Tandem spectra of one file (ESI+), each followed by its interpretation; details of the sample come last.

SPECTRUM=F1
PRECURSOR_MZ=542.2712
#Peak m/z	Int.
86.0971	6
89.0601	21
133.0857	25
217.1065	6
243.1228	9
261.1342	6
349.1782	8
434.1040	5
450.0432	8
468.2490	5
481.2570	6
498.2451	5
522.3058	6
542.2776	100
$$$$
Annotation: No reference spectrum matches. Ranked ion formulas (unconfirmed): C30H40NO8+ 0.29. By mass alone: 89.0601 C4H9O2+, 86.0971 C5H12N+. RT 3.9 min.

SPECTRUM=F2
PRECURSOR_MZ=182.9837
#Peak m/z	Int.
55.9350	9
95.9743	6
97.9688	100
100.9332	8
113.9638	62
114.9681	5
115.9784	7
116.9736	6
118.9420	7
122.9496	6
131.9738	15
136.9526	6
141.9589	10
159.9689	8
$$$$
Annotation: Reads as inorganic or metal-containing ion. (p = 0.80). RT 2.9 min.

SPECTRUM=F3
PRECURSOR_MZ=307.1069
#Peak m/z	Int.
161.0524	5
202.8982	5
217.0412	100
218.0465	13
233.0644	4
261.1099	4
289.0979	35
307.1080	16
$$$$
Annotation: C15H16FN2O4+; most likely C15H15FN2O4 as [M+H]+. No structure assigned. (p = 0.87). RT 3.9 min.
Annotated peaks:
m/z 307.1080 C15H16FN2O4+ precursor
m/z 289.0979 C15H14FN2O3+ (H2O lost)
m/z 217.0412 C11H6FN2O2+ (C4H10O2 lost)

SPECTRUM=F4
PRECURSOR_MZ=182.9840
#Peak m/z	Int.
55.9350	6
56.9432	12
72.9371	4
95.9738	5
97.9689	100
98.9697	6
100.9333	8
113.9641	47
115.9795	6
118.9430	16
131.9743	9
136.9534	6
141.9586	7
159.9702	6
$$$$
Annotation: Reads as inorganic or metal-containing ion. (p = 0.80). RT 1.9 min.

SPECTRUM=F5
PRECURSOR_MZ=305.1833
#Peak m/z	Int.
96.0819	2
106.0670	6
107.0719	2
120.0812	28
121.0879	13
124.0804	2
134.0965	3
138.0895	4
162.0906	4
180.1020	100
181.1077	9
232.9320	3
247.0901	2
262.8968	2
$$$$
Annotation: Ion formula probably C17H25N2O3+. This spectrum alone may not be enough to confirm it. (p = 0.63). RT 4.6 min.
Ranked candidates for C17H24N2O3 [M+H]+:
CC(NC(Cc1ccccc1)C(=O)O)C(=O)NC1CCCC1 (in silico): 0.10
something else: 0.90
Annotated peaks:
m/z 180.1020 C10H14NO2+
m/z 162.0906 C10H12NO+
m/z 121.0879 C8H11N+•
m/z 120.0812 C8H10N+

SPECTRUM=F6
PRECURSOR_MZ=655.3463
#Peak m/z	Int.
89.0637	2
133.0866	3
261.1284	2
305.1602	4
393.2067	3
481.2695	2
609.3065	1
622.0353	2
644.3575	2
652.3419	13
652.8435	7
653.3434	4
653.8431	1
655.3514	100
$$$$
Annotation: Ion formula probably C28H56NaO15+. This scan alone may not settle the call. RT 4.0 min.

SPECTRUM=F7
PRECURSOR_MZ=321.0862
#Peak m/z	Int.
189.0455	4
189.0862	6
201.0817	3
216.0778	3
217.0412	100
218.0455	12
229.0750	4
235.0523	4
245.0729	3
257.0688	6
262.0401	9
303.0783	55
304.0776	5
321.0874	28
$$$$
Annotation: Reads as metal adduct ion. (p = 0.70). RT 4.0 min.

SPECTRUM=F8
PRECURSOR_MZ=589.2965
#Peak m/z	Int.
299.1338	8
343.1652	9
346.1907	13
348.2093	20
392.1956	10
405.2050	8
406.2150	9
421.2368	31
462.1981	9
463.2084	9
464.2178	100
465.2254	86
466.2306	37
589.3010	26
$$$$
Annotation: C33H41N4O6+; most likely C33H40N4O6 as [M+H]+. No structure assigned. (p = 0.85). RT 4.8 min.
Ranked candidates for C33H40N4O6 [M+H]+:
CC=C1C(=CC2=NC(=Cc3[nH]c(CC4NC(=O)C(CC)=C4C)c(C)c3CCC(=O)O)C(CCC(=O)O)=C2C)NC(=O)C1C (in silico): 0.13
something else: 0.87
Annotated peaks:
m/z 589.3010 C33H41N4O6+ precursor
m/z 465.2254 C28H33O6+
m/z 464.2178 C26H30N3O5+
m/z 392.1956 C23H26N3O3+
m/z 346.1907 C22H24N3O+
m/z 343.1652 C19H23N2O4+
m/z 299.1338 C12H19N4O5+

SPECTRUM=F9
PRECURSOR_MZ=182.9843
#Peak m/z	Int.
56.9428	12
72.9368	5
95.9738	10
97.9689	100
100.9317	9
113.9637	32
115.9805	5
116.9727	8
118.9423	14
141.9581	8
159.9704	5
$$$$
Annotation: Reads as inorganic or metal-containing ion. (p = 0.80). RT 0.8 min.

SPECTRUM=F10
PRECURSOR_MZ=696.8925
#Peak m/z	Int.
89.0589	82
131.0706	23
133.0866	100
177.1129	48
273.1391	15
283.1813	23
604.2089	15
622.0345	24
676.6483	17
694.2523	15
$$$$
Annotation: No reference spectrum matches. No confident formula. By mass alone: 133.0866 C6H13O3+, 89.0589 C4H9O2+. RT 4.1 min.

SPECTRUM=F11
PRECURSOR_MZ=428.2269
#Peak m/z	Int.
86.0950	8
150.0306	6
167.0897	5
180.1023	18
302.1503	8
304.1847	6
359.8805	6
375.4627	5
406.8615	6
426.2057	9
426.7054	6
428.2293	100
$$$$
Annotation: [M+H]+ of C22H29N5O4; best candidate, uncertain: CCN(CCCN(CC)c1nc(N)c2cc(OC)c(OC)cc2n1)C(=O)c1ccco1. RT 3.9 min.

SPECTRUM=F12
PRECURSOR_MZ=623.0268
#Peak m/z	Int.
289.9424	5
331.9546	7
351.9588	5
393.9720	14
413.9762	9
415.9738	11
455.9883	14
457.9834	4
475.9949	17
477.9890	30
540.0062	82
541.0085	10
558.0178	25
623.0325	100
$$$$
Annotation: Reads as inorganic or metal-containing ion. This scan alone may not settle the call. (p = 0.78). RT 1.6 min.

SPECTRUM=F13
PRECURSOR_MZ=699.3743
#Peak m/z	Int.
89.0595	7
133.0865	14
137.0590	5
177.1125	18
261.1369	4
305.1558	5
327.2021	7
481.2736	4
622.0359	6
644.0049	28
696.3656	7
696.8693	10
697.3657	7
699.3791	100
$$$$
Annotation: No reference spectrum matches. No confident formula. By mass alone: 133.0865 C6H13O3+, 89.0595 C4H9O2+. RT 4.0 min.

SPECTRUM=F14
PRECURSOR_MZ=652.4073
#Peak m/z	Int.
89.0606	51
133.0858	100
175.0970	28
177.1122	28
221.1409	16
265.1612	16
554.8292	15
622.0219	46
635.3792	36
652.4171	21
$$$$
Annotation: Likely HO-PEG14-OH, OCCOCCOCCOCCOCCOCCOCCOCCOCCOCCOCCOCCOCCOCCO (C28H58O15, [M+NH4]+). (p = 0.82). RT 3.7 min.
Ranked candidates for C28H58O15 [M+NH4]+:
HO-PEG14-OH, OCCOCCOCCOCCOCCOCCOCCOCCOCCOCCOCCOCCOCCOCCO: 0.82
something else: 0.18
Annotated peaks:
m/z 652.4171 C28H62NO15+ precursor
m/z 221.1409 C13H19NO2+•
m/z 177.1122 C8H17O4+ (*CCOCCOCCOCCO)
m/z 175.0970 C8H15O4+
m/z 133.0858 C6H13O3+ (*CCOCCOCCO)
m/z 89.0606 C4H9O2+ (*CCOCCO)

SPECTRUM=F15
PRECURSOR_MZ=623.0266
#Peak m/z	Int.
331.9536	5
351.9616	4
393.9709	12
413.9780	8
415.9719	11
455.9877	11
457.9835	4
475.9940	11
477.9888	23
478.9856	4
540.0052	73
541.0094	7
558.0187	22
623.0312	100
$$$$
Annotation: Reads as inorganic or metal-containing ion. (p = 0.80). RT 4.8 min.

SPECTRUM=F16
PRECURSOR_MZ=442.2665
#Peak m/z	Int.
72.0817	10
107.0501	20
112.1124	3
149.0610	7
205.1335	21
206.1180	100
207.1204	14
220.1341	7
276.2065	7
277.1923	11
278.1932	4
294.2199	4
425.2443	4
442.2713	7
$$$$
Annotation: C25H36N3O4+; most likely C25H35N3O4 as [M+H]+. No structure assigned. (p = 0.87). RT 3.5 min.
Ranked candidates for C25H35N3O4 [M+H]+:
NCCCCN(CCCNC(=O)CCc1ccc(O)cc1)C(=O)CCc1ccc(O)cc1 (in silico): 0.11
O=C(CCc1ccc(O)cc1)NCCCCNCCCNC(=O)CCc1ccc(O)cc1 (in silico): 0.05
something else: 0.84
Annotated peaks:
m/z 442.2713 C25H36N3O4+ precursor
m/z 277.1923 C16H25N2O2+
m/z 276.2065 C16H26N3O+
m/z 220.1341 C13H18NO2+
m/z 206.1180 C12H16NO2+
m/z 205.1335 C12H17N2O+
m/z 149.0610 C9H9O2+
m/z 107.0501 C7H7O+
m/z 72.0817 C4H10N+

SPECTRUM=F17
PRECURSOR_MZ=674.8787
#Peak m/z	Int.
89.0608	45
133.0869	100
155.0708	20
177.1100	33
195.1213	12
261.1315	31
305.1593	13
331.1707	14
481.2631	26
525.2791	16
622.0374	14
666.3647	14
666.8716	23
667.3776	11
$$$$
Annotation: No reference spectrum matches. No confident formula. By mass alone: 133.0869 C6H13O3+, 89.0608 C4H9O2+. RT 4.0 min.

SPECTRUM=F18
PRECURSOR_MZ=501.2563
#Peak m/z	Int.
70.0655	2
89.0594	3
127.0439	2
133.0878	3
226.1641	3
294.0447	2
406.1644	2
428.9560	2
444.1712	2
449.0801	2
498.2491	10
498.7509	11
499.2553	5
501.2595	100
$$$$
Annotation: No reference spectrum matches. No confident formula. By mass alone: 89.0594 C4H9O2+, 70.0655 C4H8N+. RT 3.8 min.

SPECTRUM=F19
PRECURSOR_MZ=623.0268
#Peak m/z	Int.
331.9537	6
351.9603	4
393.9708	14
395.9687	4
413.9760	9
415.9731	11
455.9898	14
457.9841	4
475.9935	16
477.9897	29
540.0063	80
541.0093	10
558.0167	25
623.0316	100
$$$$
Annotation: Reads as inorganic or metal-containing ion. This scan alone may not settle the call. (p = 0.78). RT 1.1 min.

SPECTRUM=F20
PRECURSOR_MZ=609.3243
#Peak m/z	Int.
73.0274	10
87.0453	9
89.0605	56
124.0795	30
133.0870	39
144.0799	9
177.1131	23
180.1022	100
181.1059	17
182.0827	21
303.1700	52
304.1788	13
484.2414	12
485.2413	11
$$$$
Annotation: C33H45N4O7+; most likely C33H44N4O7 as [M+H]+. No structure assigned. This scan alone may not settle the call. (p = 0.89). RT 4.8 min.
Ranked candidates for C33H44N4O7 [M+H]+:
CCC1=C(C)C(Cc2[nH]c(Cc3[nH]c(CC4NC(=O)C(C)=C4CCO)c(C)c3CCC(=O)O)c(CCC(=O)O)c2C)NC1=O: 0.09
CCC1C(=O)NC(Cc2[nH]c(Cc3[nH]c(C=C4NC(=O)C(C)C4CC)c(C)c3CCC(=O)O)c(CCC(=O)O)c2C)C1=CO: 0.03
something else: 0.88
Annotated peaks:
m/z 304.1788 C17H24N2O3+•
m/z 303.1700 C17H23N2O3+
m/z 182.0827 C9H12NO3+
m/z 180.1022 C10H14NO2+
m/z 87.0453 C4H7O2+

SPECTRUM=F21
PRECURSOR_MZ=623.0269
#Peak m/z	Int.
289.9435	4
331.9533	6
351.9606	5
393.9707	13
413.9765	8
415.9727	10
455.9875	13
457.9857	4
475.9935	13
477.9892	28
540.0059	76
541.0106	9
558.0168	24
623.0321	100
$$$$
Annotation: Reads as inorganic or metal-containing ion. This scan alone may not settle the call. (p = 0.78). RT 0.6 min.

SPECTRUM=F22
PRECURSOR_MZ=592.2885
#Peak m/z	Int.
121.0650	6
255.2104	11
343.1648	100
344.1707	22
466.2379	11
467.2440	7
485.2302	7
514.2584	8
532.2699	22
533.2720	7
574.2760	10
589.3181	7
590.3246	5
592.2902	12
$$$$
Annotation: C29H47NNaO8S+; most likely C29H47NO8S as [M+Na]+. No structure assigned. This scan alone may not settle the call. (p = 0.78). RT 4.5 min.
Annotated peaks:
m/z 592.2902 C29H47NNaO8S+ precursor
m/z 532.2699 C27H43NNaO6S+ (C2H4O2 lost)
m/z 121.0650 C8H9O+

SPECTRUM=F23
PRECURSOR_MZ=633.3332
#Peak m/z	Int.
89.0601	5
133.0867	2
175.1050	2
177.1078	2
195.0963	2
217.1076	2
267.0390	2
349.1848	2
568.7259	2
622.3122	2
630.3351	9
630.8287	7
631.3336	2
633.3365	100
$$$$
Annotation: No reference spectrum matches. No confident formula. By mass alone: 133.0867 C6H13O3+, 89.0601 C4H9O2+. RT 3.9 min.

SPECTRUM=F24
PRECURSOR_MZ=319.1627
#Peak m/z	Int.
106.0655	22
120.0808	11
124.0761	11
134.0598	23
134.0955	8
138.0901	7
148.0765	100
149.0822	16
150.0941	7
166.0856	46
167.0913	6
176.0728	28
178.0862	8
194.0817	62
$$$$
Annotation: C17H23N2O4+; most likely C17H22N2O4 as [M+H]+. No structure assigned. (p = 0.86). RT 4.2 min.
Annotated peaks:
m/z 194.0817 C10H12NO3+
m/z 178.0862 C10H12NO2+
m/z 166.0856 C9H12NO2+
m/z 148.0765 C9H10NO+
m/z 134.0598 C8H8NO+
m/z 124.0761 C7H10NO+
m/z 120.0808 C8H10N+
m/z 106.0655 C7H8N+

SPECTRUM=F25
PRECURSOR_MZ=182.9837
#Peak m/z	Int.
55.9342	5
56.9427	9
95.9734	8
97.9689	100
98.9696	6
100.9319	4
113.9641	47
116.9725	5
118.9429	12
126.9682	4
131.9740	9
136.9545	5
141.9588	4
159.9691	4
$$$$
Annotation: Reads as inorganic or metal-containing ion. (p = 0.80). RT 1.3 min.

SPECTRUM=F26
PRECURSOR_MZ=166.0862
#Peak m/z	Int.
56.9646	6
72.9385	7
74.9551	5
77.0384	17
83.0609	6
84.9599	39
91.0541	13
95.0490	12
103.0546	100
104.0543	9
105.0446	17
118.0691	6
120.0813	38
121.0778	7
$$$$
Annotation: Likely Phenylalanine, NC(Cc1ccccc1)C(=O)O (C9H11NO2, [M+H]+). Likely class: Carboxylic acids and derivatives. (p = 0.87). RT 1.1 min.
Ranked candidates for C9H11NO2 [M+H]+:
Phenylalanine, NC(Cc1ccccc1)C(=O)O: 0.87
something else: 0.13
Annotated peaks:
m/z 120.0813 C8H10N+ phenylalanine immonium
m/z 103.0546 C8H7+ (CH5NO2 lost)
m/z 95.0490 C6H7O+ (C3H5NO lost)
m/z 91.0541 C7H7+ benzyl/tropylium
m/z 77.0384 C6H5+ phenyl

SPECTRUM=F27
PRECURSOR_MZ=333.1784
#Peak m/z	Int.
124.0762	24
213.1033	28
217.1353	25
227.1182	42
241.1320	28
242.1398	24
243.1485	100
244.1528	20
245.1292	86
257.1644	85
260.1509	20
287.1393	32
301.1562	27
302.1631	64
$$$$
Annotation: C18H25N2O4+; most likely C18H24N2O4 as [M+H]+. No structure assigned. (p = 0.89). RT 4.4 min.
Annotated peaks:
m/z 302.1631 C17H22N2O3+•
m/z 301.1562 C17H21N2O3+ (CH4O lost)
m/z 287.1393 C16H19N2O3+ (C2H6O lost)
m/z 260.1509 C15H20N2O2+•
m/z 257.1644 C16H21N2O+ (C2H4O3 lost)
m/z 245.1292 C14H17N2O2+ (C4H8O2 lost)
m/z 243.1485 C15H19N2O+ (C3H6O3 lost)
m/z 242.1398 C12H20NO4+ (C6H5N lost)
m/z 241.1320 C12H19NO4+•
m/z 227.1182 C14H15N2O+
m/z 217.1353 C13H17N2O+
m/z 213.1033 C13H13N2O+
m/z 124.0762 C7H10NO+

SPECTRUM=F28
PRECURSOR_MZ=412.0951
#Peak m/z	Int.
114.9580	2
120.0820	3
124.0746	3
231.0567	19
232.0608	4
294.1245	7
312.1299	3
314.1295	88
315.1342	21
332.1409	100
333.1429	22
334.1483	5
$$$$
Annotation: Likely sulfociprofloxacin, O=C(O)c1cn(C2CC2)c2cc(N3CCN(S(=O)(=O)O)CC3)c(F)cc2c1=O (C17H18FN3O6S, [M+H]+). (p = 0.76). RT 3.8 min.
Ranked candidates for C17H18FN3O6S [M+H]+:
sulfociprofloxacin, O=C(O)c1cn(C2CC2)c2cc(N3CCN(S(=O)(=O)O)CC3)c(F)cc2c1=O: 0.76
something else: 0.24
Annotated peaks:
m/z 332.1409 C17H19FN3O3+ (*N1CCN(c2cc3c(cc2F)c(=O)c(C(=O)O)cn3C2CC2)CC1)
m/z 314.1295 C17H17FN3O2+ (H2O4S lost)
m/z 294.1245 C14H17FN3O3+

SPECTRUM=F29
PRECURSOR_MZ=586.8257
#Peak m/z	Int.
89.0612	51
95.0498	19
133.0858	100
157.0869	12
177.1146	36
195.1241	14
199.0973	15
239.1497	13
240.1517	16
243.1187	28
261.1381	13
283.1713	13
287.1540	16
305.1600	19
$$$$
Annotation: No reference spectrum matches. No confident formula. By mass alone: 157.0869 C8H13O3+, 95.0498 C6H7O+. RT 3.9 min.

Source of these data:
Organism or sample type: Homo sapiens
MS platform: maXis
Study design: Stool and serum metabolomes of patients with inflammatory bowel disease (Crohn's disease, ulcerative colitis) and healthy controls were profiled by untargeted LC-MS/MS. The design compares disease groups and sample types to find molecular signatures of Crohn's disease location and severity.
Clinical group: Crohn's disease
Material: feces
Title: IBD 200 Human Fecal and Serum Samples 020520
Keywords: human, fecal, IBD
